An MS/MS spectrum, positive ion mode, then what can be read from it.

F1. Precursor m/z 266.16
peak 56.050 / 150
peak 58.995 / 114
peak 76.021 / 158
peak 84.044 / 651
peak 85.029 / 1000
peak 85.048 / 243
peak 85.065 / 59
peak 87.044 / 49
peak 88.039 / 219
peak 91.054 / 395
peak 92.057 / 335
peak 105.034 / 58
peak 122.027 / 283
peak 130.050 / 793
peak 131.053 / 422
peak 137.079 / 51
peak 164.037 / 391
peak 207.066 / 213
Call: Fragments with one fitting formula: 88.039 C3H6NO2+, 85.065 C5H9O+, 56.050 C3H6N+. Formula: undetermined. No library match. It comes off at 7.6 min.

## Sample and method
Species: Homo sapiens
Instrument: Q Exactive
Sample metadata: material: urine; extract: chloroform/methanol/water (1:3:1); method: pHILIC, Q Exactive, positive mode MS/MS; smoking: NonSmoker; clinical group: resistant hypertension patients
Title: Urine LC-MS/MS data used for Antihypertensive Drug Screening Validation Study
